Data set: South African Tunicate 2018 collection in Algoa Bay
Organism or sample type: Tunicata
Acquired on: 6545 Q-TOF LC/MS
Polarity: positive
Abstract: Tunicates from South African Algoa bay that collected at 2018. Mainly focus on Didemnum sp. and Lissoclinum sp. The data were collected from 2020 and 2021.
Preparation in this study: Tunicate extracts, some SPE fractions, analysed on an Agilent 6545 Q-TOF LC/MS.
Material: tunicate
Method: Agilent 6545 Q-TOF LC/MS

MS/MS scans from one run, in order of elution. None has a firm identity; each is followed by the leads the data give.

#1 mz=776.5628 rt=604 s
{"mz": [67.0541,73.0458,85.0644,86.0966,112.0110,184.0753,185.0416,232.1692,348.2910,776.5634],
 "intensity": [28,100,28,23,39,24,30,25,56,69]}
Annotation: Best ion formula, uncertain: C43H79NNaO9+. A better scan would help confirm this. (p = 0.80).
Peak formulas, by exact mass: 67.0541 C5H7+; 85.0644 C5H9O+; 86.0966 C5H12N+; 184.0753 C12H10NO+; 185.0416 C6H10NaO5+; 232.1692 C15H22NO+; 348.2910 C22H38NO2+; 776.5634 C43H79NNaO9+ (precursor)

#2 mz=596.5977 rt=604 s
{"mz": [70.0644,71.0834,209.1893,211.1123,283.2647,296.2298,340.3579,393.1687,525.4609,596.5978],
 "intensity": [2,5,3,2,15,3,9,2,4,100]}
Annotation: Best ion formula, uncertain: C38H78NO3+.

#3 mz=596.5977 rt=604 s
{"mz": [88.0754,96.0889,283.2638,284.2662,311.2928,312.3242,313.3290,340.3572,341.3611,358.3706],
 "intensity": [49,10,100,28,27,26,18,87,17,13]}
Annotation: Best ion formula, uncertain: C38H78NO3+. (p = 0.59).
Peak formulas, by exact mass: 88.0754 C4H10NO+; 283.2638 C18H35O2+; 311.2928 C20H39O2+; 312.3242 C20H42NO+; 340.3572 C22H46NO+

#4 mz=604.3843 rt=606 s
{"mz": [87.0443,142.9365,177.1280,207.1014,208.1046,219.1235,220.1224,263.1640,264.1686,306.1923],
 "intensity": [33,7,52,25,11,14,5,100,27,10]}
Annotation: [M+NH4]+ of C34H50O8; best candidate, uncertain: Cc1cc(CCC(=O)OCCOCCOCCOC(=O)CCc2cc(C)c(O)c(C(C)(C)C)c2)cc(C(C)(C)C)c1O. Class: Benzene and substituted derivatives. (p = 0.70).
Ranked candidates for C34H50O8 [M+NH4]+: Cc1cc(CCC(=O)OCCOCCOCCOC(=O)CCc2cc(C)c(O)c(C(C)(C)C)c2)cc(C(C)(C)C)c1O: 70%; Cc1cc(O)c(C(C)(C)C)cc1CCC(=O)OCCOCCOCCOC(=O)CCc1cc(C(C)(C)C)c(O)cc1C: 5%; other: 25%
Peak formulas, by exact mass: 87.0443 C4H7O2+; 177.1280 C12H17O+; 207.1014 C12H15O3+; 219.1235 C10H19O5+; 263.1640 C16H23O3+; 306.1923 C14H28NO6+

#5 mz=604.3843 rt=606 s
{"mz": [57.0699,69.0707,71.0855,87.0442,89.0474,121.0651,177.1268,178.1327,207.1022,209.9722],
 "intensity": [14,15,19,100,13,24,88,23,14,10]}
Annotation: [M+NH4]+ of C34H50O8; best candidate, uncertain: Cc1cc(CCC(=O)OCCOCCOCCOC(=O)CCc2cc(C)c(O)c(C(C)(C)C)c2)cc(C(C)(C)C)c1O. Class: Benzene and substituted derivatives. A better scan would help confirm this. (p = 0.69).
Ranked candidates for C34H50O8 [M+NH4]+: Cc1cc(CCC(=O)OCCOCCOCCOC(=O)CCc2cc(C)c(O)c(C(C)(C)C)c2)cc(C(C)(C)C)c1O: 69%; Cc1cc(O)c(C(C)(C)C)cc1CCC(=O)OCCOCCOCCOC(=O)CCc1cc(C(C)(C)C)c(O)cc1C: 4%; other: 27%
Peak formulas, by exact mass: 57.0699 C4H9+; 69.0707 C5H9+; 71.0855 C5H11+; 87.0442 C4H7O2+; 121.0651 C8H9O+; 177.1268 C12H17O+; 207.1022 C12H15O3+

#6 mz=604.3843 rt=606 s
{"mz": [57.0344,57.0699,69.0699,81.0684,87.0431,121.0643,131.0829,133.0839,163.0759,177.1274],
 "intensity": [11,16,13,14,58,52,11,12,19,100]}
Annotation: [M+NH4]+ of C34H50O8; best candidate, uncertain: Cc1cc(CCC(=O)OCCOCCOCCOC(=O)CCc2cc(C)c(O)c(C(C)(C)C)c2)cc(C(C)(C)C)c1O. Class: Benzene and substituted derivatives. (p = 0.68).
Ranked candidates for C34H50O8 [M+NH4]+: Cc1cc(CCC(=O)OCCOCCOCCOC(=O)CCc2cc(C)c(O)c(C(C)(C)C)c2)cc(C(C)(C)C)c1O: 68%; Cc1cc(CCC(=O)OCCOCCOCCOC(=O)CCc2cc(C)c(O)c(C(C)(C)C)c2)cc(CC(C)C)c1O: 3%; other: 29%
Peak formulas, by exact mass: 57.0344 C3H5O+; 57.0699 C4H9+; 69.0699 C5H9+; 87.0431 C4H7O2+; 121.0643 C8H9O+; 163.0759 C10H11O2+; 177.1274 C12H17O+

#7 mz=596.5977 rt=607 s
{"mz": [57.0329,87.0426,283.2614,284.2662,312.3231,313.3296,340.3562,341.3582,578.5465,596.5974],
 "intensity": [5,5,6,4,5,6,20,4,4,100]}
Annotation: The ion is C38H78NO3+.

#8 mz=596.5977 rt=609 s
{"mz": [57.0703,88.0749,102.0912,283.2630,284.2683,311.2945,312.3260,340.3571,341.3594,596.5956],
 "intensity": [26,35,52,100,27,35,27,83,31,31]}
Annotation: Best ion formula, uncertain: C38H78NO3+. (p = 0.59).
Peak formulas, by exact mass: 57.0703 C4H9+; 88.0749 C4H10NO+; 102.0912 C5H12NO+; 283.2630 C18H35O2+; 311.2945 C20H39O2+; 312.3260 C20H42NO+; 340.3571 C22H46NO+; 596.5956 C38H78NO3+ (precursor)

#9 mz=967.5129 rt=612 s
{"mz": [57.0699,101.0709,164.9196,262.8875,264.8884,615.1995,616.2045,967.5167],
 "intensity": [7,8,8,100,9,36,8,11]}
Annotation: Small ions: 101.0709 C4H9N2O+, 57.0699 C4H9+.

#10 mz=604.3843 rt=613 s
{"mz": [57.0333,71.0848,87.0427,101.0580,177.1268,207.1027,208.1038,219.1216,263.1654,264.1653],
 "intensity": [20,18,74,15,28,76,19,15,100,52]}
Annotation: [M+NH4]+ of C34H50O8; best candidate, uncertain: Cc1cc(CCC(=O)OCCOCCOCCOC(=O)CCc2cc(C)c(O)c(C(C)(C)C)c2)cc(C(C)(C)C)c1O.

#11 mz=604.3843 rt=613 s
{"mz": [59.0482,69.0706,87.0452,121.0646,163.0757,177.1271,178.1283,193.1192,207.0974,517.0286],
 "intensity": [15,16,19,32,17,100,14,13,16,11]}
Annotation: [M+NH4]+ of C34H50O8; best candidate, uncertain: Cc1cc(CCC(=O)OCCOCCOCCOC(=O)CCc2cc(C)c(O)c(C(C)(C)C)c2)cc(C(C)(C)C)c1O. Class: Benzene and substituted derivatives. (p = 0.54).
Ranked candidates for C34H50O8 [M+NH4]+: Cc1cc(CCC(=O)OCCOCCOCCOC(=O)CCc2cc(C)c(O)c(C(C)(C)C)c2)cc(C(C)(C)C)c1O: 54%; other: 46%
Peak formulas, by exact mass: 59.0482 C3H7O+; 69.0706 C5H9+; 121.0646 C8H9O+; 163.0757 C10H11O2+; 177.1271 C12H17O+

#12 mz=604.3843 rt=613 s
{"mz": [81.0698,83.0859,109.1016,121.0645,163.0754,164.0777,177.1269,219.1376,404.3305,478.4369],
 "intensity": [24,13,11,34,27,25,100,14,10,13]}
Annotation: C34H54NO8+; most likely C34H50O8 as [M+NH4]+. No structure assigned. (p = 0.72).
Ranked candidates for C34H50O8 [M+NH4]+: Cc1cc(CCC(=O)OCCOCCOCCOC(=O)CCc2cc(C)c(O)c(C(C)(C)C)c2)cc(C(C)(C)C)c1O: 43%; other: 57%
Peak formulas, by exact mass: 81.0698 C6H9+; 83.0859 C6H11+; 109.1016 C8H13+; 121.0645 C8H9O+; 163.0754 C10H11O2+; 177.1269 C12H17O+; 219.1376 C14H19O2+; 404.3305 C29H42N+

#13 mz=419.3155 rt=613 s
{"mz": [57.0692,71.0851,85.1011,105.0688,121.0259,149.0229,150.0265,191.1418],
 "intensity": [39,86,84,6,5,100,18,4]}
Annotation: Ranked ion formulas (unconfirmed): C26H43O4+ (65% of fragment height). The first would be C26H42O4 as [M+H]+. Under C26H43O4+: fragments: 191.1418 C13H19O+, 149.0229 C8H5O3+, 85.1011 C6H13+, 71.0851 C5H11+, 57.0692 C4H9+. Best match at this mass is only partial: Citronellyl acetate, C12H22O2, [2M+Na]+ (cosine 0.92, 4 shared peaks).

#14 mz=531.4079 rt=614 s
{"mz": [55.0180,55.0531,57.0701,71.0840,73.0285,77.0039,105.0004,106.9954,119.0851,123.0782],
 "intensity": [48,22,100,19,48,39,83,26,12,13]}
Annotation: C30H59O5S+; most likely C30H58O5S as [M+H]+. No structure assigned. Class: Carboxylic acids and derivatives. (p = 0.74).
Ranked candidates for C30H58O5S [M+H]+: Didodecyl 3,3'-sulphinylbispropionate, CCCCCCCCCCCCOC(=O)CC[S+]([O-])CCC(=O)OCCCCCCCCCCCC: 17%; other: 83%
Peak formulas, by exact mass: 55.0180 C3H3O+; 57.0701 C4H9+; 73.0285 C3H5O2+; 105.0004 C3H5O2S+; 119.0851 C9H11+

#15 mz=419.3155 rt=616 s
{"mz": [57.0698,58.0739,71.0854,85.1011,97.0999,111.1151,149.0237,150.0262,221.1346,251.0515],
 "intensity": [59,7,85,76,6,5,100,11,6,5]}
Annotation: Ranked ion formulas (unconfirmed): C26H43O4+ (55% of fragment height). The first would be C26H42O4 as [M+H]+. Under C26H43O4+: peaks explained: 149.0237 C8H5O3+, 85.1011 C6H13+, 71.0854 C5H11+, 57.0698 C4H9+. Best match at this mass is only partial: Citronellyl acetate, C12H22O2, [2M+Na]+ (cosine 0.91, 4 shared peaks).

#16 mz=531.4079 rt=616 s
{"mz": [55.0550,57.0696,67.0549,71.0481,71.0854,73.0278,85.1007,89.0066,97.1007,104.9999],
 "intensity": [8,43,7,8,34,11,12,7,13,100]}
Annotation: [M+H]+ of C30H58O5S; probably CCCCCCCCCCCCOC(=O)CCSCCC(=O)OCCCCCCC(O)CCCCC or a near isomer. (p = 0.82).
Ranked candidates for C30H58O5S [M+H]+: Didodecyl 3,3'-sulphinylbispropionate, CCCCCCCCCCCCOC(=O)CC[S+]([O-])CCC(=O)OCCCCCCCCCCCC: 30%; CCCCCCCCCCCCOC(=O)CCSCCC(=O)OCCCCCCC(O)CCCCC: 5%; CCCCCCCCCCCCOC(=O)CCSCC(O)C(=O)OCCCCCCCCCCCC: 4%; CC(C)CCCCCCCCCOC(=O)CC[S+]([O-])CCC(=O)OCCCCCCCCCC(C)C (in silico): 3%; CCCCCCCCCCCCOC(=O)CCSCCC(=O)OCCCCCCCCCCCCO (in silico): 3%; other: 55%
Peak formulas, by exact mass: 55.0550 C4H7+; 57.0696 C4H9+; 67.0549 C5H7+; 71.0854 C5H11+; 73.0278 C3H5O2+; 85.1007 C6H13+; 97.1007 C7H13+; 104.9999 C3H5O2S+

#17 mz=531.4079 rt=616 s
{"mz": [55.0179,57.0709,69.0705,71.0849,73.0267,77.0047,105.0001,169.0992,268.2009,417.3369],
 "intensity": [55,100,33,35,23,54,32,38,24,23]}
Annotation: C30H59O5S+; most likely C30H58O5S as [M+H]+. No structure assigned. Class: Carboxylic acids and derivatives. (p = 0.71).
Ranked candidates for C30H58O5S [M+H]+: Didodecyl 3,3'-sulphinylbispropionate, CCCCCCCCCCCCOC(=O)CC[S+]([O-])CCC(=O)OCCCCCCCCCCCC: 17%; other: 83%
Peak formulas, by exact mass: 55.0179 C3H3O+; 69.0705 C5H9+; 71.0849 C5H11+; 77.0047 C2H5OS+; 105.0001 C3H5O2S+; 417.3369 C27H45O3+

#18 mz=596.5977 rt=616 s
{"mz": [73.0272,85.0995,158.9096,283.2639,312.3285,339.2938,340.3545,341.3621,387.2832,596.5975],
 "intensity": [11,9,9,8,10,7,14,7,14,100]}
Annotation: The ion is C38H78NO3+. A better scan would help confirm this.

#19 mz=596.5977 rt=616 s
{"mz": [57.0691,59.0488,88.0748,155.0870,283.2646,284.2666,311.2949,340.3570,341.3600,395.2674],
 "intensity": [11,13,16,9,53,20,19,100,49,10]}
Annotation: The ion is C38H78NO3+. A better scan would help confirm this. (p = 0.97).
Peak formulas, by exact mass: 57.0691 C4H9+; 59.0488 C3H7O+; 311.2949 C20H39O2+; 340.3570 C22H46NO+

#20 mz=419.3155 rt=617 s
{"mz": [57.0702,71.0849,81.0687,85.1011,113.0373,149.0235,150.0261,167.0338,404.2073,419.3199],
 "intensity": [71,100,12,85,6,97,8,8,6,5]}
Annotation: Ranked ion formulas (unconfirmed): C26H43O4+ (66% of fragment height). The first would be C26H42O4 as [M+H]+. Under C26H43O4+: main product ions: 167.0338 C8H7O4+, 149.0235 C8H5O3+, 85.1011 C6H13+, 71.0849 C5H11+, 57.0702 C4H9+. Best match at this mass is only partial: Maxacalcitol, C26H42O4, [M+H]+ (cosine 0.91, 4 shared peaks). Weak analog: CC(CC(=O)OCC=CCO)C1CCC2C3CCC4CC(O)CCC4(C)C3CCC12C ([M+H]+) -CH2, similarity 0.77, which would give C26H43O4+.

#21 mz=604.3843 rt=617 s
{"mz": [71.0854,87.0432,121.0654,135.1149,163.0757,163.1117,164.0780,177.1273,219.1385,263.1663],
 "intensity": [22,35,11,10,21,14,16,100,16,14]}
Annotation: C34H54NO8+; most likely C34H50O8 as [M+NH4]+. No structure assigned. Class: Benzene and substituted derivatives. (p = 0.91).
Ranked candidates for C34H50O8 [M+NH4]+: Cc1cc(CCC(=O)OCCOCCOCCOC(=O)CCc2cc(C)c(O)c(C(C)(C)C)c2)cc(C(C)(C)C)c1O: 30%; Cc1cc(O)c(C(C)(C)C)cc1CCC(=O)OCCOCCOCCOC(=O)CCc1cc(C(C)(C)C)c(O)cc1C: 3%; CCCCc1cc(CCC(=O)OCCOCCOCCOC(=O)CCc2cc(C)c(O)c(CCCC)c2)cc(C)c1O: 3%; other: 64%
Peak formulas, by exact mass: 71.0854 C5H11+; 87.0432 C4H7O2+; 121.0654 C8H9O+; 163.0757 C10H11O2+; 163.1117 C11H15O+; 177.1273 C12H17O+; 219.1385 C14H19O2+; 263.1663 C19H21N+•

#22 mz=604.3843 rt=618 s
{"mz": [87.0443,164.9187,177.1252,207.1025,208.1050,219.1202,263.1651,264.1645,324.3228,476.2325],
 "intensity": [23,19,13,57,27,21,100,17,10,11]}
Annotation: [M+NH4]+ of C34H50O8; a weak lead is Cc1cc(CCC(=O)OCCOCCOCCOC(=O)CCc2cc(C)c(O)c(C(C)(C)C)c2)cc(C(C)(C)C)c1O or something close to it. A better scan would help confirm this. (p = 0.59).
Ranked candidates for C34H50O8 [M+NH4]+: Cc1cc(CCC(=O)OCCOCCOCCOC(=O)CCc2cc(C)c(O)c(C(C)(C)C)c2)cc(C(C)(C)C)c1O: 31%; Cc1cc(CCC(=O)OCCOCCOCCOC(=O)CCc2cc(C)c(O)cc2C(C)(C)C)c(C(C)(C)C)cc1O: 3%; other: 66%
Peak formulas, by exact mass: 87.0443 C4H7O2+; 207.1025 C12H15O3+; 263.1651 C16H23O3+

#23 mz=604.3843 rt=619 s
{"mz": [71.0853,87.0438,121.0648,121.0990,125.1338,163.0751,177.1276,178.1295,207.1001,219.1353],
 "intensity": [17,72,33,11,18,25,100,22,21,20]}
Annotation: [M+NH4]+ of C34H50O8; a weak lead is Cc1cc(CCC(=O)OCCOCCOCCOC(=O)CCc2cc(C)c(O)c(C(C)(C)C)c2)cc(C(C)(C)C)c1O or something close to it. A better scan would help confirm this. (p = 0.59).
Ranked candidates for C34H50O8 [M+NH4]+: Cc1cc(CCC(=O)OCCOCCOCCOC(=O)CCc2cc(C)c(O)c(C(C)(C)C)c2)cc(C(C)(C)C)c1O: 31%; Cc1cc(CCC(=O)OCCOCCOCCOC(=O)CCc2cc(C)c(O)cc2C(C)(C)C)c(C(C)(C)C)cc1O: 3%; other: 66%
Peak formulas, by exact mass: 71.0853 C5H11+; 87.0438 C4H7O2+; 121.0648 C8H9O+; 163.0751 C10H11O2+; 177.1276 C12H17O+

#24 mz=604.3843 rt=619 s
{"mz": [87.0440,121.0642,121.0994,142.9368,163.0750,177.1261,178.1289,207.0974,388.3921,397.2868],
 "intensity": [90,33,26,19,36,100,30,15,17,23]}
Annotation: The ion is C34H54NO8+. A better scan would help confirm this.

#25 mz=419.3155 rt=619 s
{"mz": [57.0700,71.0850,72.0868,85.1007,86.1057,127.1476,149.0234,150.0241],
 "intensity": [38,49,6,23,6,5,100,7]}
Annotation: Ranked ion formulas (unconfirmed): C26H43O4+ (65% of fragment height). The first would be C26H42O4 as [M+H]+. Under C26H43O4+: assigned ions: 149.0234 C8H5O3+, 127.1476 C9H19+, 85.1007 C6H13+, 71.0850 C5H11+, 57.0700 C4H9+. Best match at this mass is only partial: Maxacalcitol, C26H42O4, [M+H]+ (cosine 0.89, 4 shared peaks).

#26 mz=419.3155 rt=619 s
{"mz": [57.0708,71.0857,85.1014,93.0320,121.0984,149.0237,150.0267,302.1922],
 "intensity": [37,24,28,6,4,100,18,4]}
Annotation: C26H43O4+; most likely C26H42O4 as [M+H]+. No structure assigned. Class: Benzene and substituted derivatives. A better scan would help confirm this. (p = 0.80).
Ranked candidates for C26H42O4 [M+H]+: Diisononyl phthalate, CC(C)CCCCCCOC(=O)c1ccccc1C(=O)OCCCCCCC(C)C: 10%; Octyl decyl phthalate, CCCCCCCCCCOC(=O)c1ccccc1C(=O)OCCCCCCCC: 6%; Bis(3,5,5-trimethylhexyl) phthalate, CC(CCOC(=O)c1ccccc1C(=O)OCCC(C)CC(C)(C)C)CC(C)(C)C: 4%; Dinonyl phthalate, CCCCCCCCCOC(=O)c1ccccc1C(=O)OCCCCCCCCC: 3%; other: 77%
Peak formulas, by exact mass: 71.0857 C5H11+; 85.1014 C6H13+; 149.0237 C8H5O3+

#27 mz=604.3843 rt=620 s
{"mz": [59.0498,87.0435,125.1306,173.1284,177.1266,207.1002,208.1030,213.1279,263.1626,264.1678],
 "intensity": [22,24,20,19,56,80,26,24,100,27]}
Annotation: [M+NH4]+ of C34H50O8, probably Cc1cc(CCC(=O)OCCOCCOCCOC(=O)CCc2cc(C)c(O)c(C(C)(C)C)c2)cc(C(C)(C)C)c1O. Class: Benzene and substituted derivatives. (p = 0.71).
Ranked candidates for C34H50O8 [M+NH4]+: Cc1cc(CCC(=O)OCCOCCOCCOC(=O)CCc2cc(C)c(O)c(C(C)(C)C)c2)cc(C(C)(C)C)c1O: 71%; Cc1cc(O)c(C(C)(C)C)cc1CCC(=O)OCCOCCOCCOC(=O)CCc1cc(C(C)(C)C)c(O)cc1C: 5%; other: 24%
Peak formulas, by exact mass: 59.0498 C3H7O+; 87.0435 C4H7O2+; 177.1266 C12H17O+ from *Cc1cc(C)c(O)c(C(C)(C)C)c1; 213.1279 C15H17O+; 263.1626 C16H23O3+ from *CCOC(=O)CCc1cc(C)c(O)c(C(C)(C)C)c1

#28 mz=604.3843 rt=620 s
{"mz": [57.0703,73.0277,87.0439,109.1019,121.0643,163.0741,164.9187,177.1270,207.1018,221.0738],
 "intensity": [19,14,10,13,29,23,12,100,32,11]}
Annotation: [M+NH4]+ of C34H50O8; best candidate, uncertain: Cc1cc(CCC(=O)OCCOCCOCCOC(=O)CCc2cc(C)c(O)c(C(C)(C)C)c2)cc(C(C)(C)C)c1O. (p = 0.57).
Ranked candidates for C34H50O8 [M+NH4]+: Cc1cc(CCC(=O)OCCOCCOCCOC(=O)CCc2cc(C)c(O)c(C(C)(C)C)c2)cc(C(C)(C)C)c1O: 57%; Cc1cc(O)c(C(C)(C)C)cc1CCC(=O)OCCOCCOCCOC(=O)CCc1cc(C(C)(C)C)c(O)cc1C: 4%; other: 39%
Peak formulas, by exact mass: 57.0703 C4H9+; 73.0277 C3H5O2+; 87.0439 C4H7O2+; 109.1019 C8H13+; 121.0643 C8H9O+; 177.1270 C12H17O+; 207.1018 C12H15O3+

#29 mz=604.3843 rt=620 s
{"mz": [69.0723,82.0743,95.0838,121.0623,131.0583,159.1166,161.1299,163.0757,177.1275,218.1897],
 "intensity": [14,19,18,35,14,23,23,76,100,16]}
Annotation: [M+NH4]+ of C34H50O8; a weak lead is Cc1cc(CCC(=O)OCCOCCOCCOC(=O)CCc2cc(C)c(O)c(C(C)(C)C)c2)cc(C(C)(C)C)c1O or something close to it. Class: Benzene and substituted derivatives. (p = 0.63).
Ranked candidates for C34H50O8 [M+NH4]+: Cc1cc(CCC(=O)OCCOCCOCCOC(=O)CCc2cc(C)c(O)c(C(C)(C)C)c2)cc(C(C)(C)C)c1O: 43%; Cc1cc(CCC(=O)OCCOCCOCCOC(=O)CCc2cc(C)c(O)cc2C(C)(C)C)c(C(C)(C)C)cc1O: 4%; other: 53%
Peak formulas, by exact mass: 159.1166 C12H15+; 163.0757 C10H11O2+; 177.1275 C12H17O+; 218.1897 C15H24N+

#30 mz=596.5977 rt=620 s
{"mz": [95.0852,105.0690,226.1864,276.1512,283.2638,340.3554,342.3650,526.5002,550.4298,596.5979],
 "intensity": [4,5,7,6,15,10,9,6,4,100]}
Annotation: Best ion formula, uncertain: C38H78NO3+. (p = 0.86).
Ranked candidates for C38H77NO3 [M+H]+: pentatriacontan-18-yl N-(2-hydroxyethyl)carbamate, CCCCCCCCCCCCCCCCCC(CCCCCCCCCCCCCCCCC)OC(=O)NCCO: 14%; 2-[2-hydroxyethyl(octadecyl)amino]ethyl hexadecanoate, CCCCCCCCCCCCCCCCCCN(CCO)CCOC(=O)CCCCCCCCCCCCCCC: 6%; tetratriacontan-17-yl N-(3-hydroxypropyl)carbamate, CCCCCCCCCCCCCCCCCC(CCCCCCCCCCCCCCCC)OC(=O)NCCCO: 3%; other: 77%
Peak formulas, by exact mass: 95.0852 C7H11+; 105.0690 C8H9+; 283.2638 C18H35O2+; 340.3554 C22H46NO+; 596.5979 C38H78NO3+ (precursor)
